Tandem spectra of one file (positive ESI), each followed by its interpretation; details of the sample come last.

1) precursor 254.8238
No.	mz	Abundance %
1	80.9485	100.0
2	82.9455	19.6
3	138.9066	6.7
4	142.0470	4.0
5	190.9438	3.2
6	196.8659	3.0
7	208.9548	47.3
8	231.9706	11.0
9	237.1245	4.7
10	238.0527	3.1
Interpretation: Likely inorganic or metal-containing ion. Estimated probability 0.80. RT 0.8 min.

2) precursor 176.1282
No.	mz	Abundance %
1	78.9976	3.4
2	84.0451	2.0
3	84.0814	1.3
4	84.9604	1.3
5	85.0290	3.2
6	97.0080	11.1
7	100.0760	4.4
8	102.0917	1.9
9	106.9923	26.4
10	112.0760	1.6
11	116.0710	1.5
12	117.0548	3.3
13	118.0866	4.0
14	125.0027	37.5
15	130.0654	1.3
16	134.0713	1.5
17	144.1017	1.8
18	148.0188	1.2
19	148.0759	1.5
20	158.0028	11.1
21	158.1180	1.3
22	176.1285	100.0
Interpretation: The ion is C8H18NO3+. A better scan would help confirm this. RT 0.9 min.

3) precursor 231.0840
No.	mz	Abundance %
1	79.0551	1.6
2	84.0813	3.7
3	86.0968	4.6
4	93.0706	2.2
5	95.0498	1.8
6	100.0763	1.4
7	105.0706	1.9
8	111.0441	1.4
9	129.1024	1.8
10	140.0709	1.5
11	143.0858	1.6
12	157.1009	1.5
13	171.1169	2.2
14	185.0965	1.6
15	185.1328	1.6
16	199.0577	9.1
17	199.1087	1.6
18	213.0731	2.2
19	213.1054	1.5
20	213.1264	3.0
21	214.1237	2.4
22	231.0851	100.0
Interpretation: Precursor loses H2O to 213.0731, CH4O to 199.0577. By mass alone: 171.1169 C13H15+, 143.0858 C11H11+, 140.0709 C7H10NO2+, 100.0763 C5H10NO+, 84.0813 C5H10N+. Possible markers: 84.0813 (lysine or pipecolate immonium). RT 0.9 min.

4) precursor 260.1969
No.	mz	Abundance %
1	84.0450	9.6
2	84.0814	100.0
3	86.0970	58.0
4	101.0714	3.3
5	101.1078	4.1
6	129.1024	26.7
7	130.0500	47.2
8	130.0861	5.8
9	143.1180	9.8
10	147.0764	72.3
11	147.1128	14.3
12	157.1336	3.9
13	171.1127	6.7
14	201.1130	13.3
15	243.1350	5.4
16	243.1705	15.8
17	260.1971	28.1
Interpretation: [M+H]+ of C12H25N3O3; probably H-Lys-Leu-OH, CC(C)CC(NC(=O)C(N)CCCCN)C(=O)O or a near isomer. Estimated probability 0.74. RT 0.9 min.
Assigned peaks: m/z 84.0450 C4H6NO+ loss of C8H20N2O2 | m/z 84.0814 C5H10N+ loss of C7H16N2O3 | m/z 86.0970 C5H12N+ loss of C7H14N2O3 | m/z 101.1078 C5H13N2+ loss of C7H13NO3 | m/z 129.1024 C6H13N2O+ loss of C6H13NO2 | m/z 130.0500 C5H8NO3+ loss of C7H18N2 | m/z 130.0861 C6H12NO2+ loss of C6H14N2O | m/z 143.1180 C7H15N2O+ loss of C5H11NO2 | m/z 147.0764 C5H11N2O3+ loss of C7H15N | m/z 147.1128 C6H15N2O2+ loss of C6H11NO | m/z 171.1127 C8H15N2O2+ loss of C4H11NO | m/z 243.1705 C12H23N2O3+ loss of NH3 | m/z 260.1971 precursor
Structure candidates for C12H25N3O3 [M+H]+, most likely first: 0.09 Lysyl-Isoleucine, CCC(C)C(NC(=O)C(N)CCCCN)C(=O)O | 0.05 isoleucyl-lysine, CCC(C)C(N)C(=O)NC(CCCCN)C(=O)O | 0.05 H-Lys-Leu-OH, CC(C)CC(NC(=O)C(N)CCCCN)C(=O)O | 0.03 6-amino-2-(2-aminohexanoylamino)hexanoic acid, CCCCC(N)C(=O)NC(CCCCN)C(=O)O | 0.78 none of these

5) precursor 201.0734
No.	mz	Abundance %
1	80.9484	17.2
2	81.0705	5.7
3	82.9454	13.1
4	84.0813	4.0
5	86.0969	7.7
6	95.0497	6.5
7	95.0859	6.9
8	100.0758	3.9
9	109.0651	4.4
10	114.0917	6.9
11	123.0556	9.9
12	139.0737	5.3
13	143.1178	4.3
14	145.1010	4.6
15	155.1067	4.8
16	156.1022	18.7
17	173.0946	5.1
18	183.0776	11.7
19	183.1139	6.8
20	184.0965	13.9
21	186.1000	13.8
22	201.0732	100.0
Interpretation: By mass alone: 123.0556 C6H7N2O+. RT 0.9 min.

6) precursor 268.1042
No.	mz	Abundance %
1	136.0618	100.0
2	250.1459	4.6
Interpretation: Ion formula probably C10H14N5O4+. A better scan would help confirm this. Estimated probability 0.70. RT 0.9 min.
Assigned peaks: m/z 136.0618 C5H6N5+ loss of C5H8O4

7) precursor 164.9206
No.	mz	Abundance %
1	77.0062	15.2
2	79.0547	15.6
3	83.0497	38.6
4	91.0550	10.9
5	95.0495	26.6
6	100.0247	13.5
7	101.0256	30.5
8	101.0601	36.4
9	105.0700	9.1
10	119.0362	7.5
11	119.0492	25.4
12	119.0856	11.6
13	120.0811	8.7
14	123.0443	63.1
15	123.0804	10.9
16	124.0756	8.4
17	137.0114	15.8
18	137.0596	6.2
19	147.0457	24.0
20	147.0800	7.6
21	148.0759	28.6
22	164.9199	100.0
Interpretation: Not annotated. RT 0.9 min.

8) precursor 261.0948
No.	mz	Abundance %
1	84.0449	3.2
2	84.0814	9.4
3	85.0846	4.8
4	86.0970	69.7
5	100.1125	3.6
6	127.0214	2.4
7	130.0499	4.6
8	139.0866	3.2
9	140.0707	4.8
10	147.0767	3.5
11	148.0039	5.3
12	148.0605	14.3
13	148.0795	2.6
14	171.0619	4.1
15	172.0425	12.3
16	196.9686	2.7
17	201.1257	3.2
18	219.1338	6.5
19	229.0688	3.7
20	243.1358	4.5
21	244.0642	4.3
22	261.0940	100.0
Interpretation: By mass alone: 140.0707 C7H10NO2+, 130.0499 C5H8NO3+, 86.0970 C5H12N+, 84.0814 C5H10N+. Possible markers: 86.0970 (leucine or isoleucine immonium). RT 0.9 min.

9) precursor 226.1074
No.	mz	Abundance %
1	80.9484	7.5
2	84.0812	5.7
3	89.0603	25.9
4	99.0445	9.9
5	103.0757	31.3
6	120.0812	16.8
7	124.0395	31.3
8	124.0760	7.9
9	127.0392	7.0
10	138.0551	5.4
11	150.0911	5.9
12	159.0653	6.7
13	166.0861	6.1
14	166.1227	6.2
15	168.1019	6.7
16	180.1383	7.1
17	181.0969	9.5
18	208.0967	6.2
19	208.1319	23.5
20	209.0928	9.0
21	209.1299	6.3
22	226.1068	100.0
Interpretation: Ion formula probably C11H16NO4+. Estimated probability 0.83. RT 1.0 min.
Assigned peaks: m/z 84.0812 C5H10N+ loss of C6H6O4 | m/z 89.0603 C4H9O2+ loss of C7H7NO2 | m/z 99.0445 C5H7O2+ loss of C6H9NO2 | m/z 103.0757 C5H11O2+ loss of C6H5NO2 | m/z 120.0812 C8H10N+ loss of C3H6O4 | m/z 124.0395 C6H6NO2+ loss of C5H10O2 | m/z 124.0760 C7H10NO+ loss of C4H6O3 | m/z 127.0392 C6H7O3+ loss of C5H9NO | m/z 138.0551 C7H8NO2+ loss of C4H8O2 | m/z 150.0911 C9H12NO+ loss of C2H4O3 | m/z 159.0653 C7H11O4+ loss of C4H5N | m/z 166.0861 C9H12NO2+ loss of C2H4O2 | m/z 168.1019 C9H14NO2+ loss of C2H2O2 | m/z 208.0967 C11H14NO3+ loss of H2O | m/z 226.1068 precursor

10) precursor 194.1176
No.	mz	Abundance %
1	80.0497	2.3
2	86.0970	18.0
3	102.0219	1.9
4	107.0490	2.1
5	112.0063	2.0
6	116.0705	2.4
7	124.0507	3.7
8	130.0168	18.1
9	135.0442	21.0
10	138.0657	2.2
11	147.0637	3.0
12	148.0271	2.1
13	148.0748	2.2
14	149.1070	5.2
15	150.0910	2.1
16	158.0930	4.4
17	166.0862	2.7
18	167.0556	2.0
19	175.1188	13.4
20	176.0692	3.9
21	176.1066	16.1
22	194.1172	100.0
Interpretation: Likely formula C11H15NO2 ([M+H]+, ion C11H16NO2+). Estimated probability 0.81. RT 1.0 min.
Assigned peaks: m/z 80.0497 C5H6N+ loss of C6H10O2 | m/z 86.0970 C5H12N+ loss of C6H4O2 | m/z 107.0490 C7H7O+ loss of C4H9NO | m/z 116.0705 C5H10NO2+ loss of C6H6 | m/z 135.0442 C8H7O2+ loss of C3H9N | m/z 150.0910 C9H12NO+ loss of C2H4O | m/z 166.0862 C9H12NO2+ loss of C2H4 | m/z 176.1066 C11H14NO+ loss of H2O | m/z 194.1172 precursor

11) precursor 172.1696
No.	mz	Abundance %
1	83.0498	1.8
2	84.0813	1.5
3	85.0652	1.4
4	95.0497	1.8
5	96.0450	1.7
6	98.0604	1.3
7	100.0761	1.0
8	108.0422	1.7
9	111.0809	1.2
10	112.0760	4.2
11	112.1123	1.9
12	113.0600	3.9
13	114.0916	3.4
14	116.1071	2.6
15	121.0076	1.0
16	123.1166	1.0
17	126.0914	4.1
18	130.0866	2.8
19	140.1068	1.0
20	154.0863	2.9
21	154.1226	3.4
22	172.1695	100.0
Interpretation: Ion formula probably C10H22NO+. A better scan would help confirm this. RT 0.8 min.

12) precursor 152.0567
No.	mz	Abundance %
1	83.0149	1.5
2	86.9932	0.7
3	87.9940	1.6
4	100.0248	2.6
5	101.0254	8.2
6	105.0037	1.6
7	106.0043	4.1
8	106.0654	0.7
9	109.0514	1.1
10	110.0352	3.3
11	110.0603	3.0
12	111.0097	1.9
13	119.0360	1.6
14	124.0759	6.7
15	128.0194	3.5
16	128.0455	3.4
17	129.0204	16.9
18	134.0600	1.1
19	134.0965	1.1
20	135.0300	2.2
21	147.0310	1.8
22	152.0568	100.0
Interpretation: The ion is C5H6N5O+. RT 0.9 min.

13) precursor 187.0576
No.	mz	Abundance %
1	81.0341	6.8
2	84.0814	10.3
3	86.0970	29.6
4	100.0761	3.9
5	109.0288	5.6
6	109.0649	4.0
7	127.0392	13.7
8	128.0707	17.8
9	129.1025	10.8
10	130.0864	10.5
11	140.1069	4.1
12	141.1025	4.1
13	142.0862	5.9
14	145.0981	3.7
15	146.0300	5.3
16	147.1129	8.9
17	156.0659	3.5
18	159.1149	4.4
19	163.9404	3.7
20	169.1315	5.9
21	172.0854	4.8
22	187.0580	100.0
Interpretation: Not annotated. RT 1.0 min.

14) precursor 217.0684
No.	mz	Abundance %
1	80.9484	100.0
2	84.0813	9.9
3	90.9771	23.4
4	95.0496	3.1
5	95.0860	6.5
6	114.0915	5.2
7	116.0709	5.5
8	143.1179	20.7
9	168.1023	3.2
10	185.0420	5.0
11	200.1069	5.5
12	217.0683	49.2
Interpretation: Likely inorganic or metal-containing ion. Estimated probability 0.80. RT 0.8 min.

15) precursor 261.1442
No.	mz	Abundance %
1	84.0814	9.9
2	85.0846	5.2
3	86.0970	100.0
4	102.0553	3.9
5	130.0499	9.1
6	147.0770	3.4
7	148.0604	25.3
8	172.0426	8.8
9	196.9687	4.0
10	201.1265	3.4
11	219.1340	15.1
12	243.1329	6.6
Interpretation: [M+H]+ of C11H20N2O5; a weak lead is Isoleucylglutamate, CCC(C)C(N)C(=O)NC(CCC(=O)O)C(=O)O or something close to it. Estimated probability 0.50. RT 1.0 min.
Assigned peaks: m/z 84.0814 C5H10N+ loss of C6H11NO5 | m/z 86.0970 C5H12N+ loss of C6H9NO5 | m/z 130.0499 C5H8NO3+ loss of C6H13NO2 | m/z 148.0604 C5H10NO4+ loss of C6H11NO | m/z 219.1340 C9H19N2O4+ loss of C2H2O

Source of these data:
Source given for the study: environmental samples
MS platform: Q Exactive
Preparation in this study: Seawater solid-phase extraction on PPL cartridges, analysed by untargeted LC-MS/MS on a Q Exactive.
Extract: PPL solid-phase extraction
Material: coastal sea water DOM
Title: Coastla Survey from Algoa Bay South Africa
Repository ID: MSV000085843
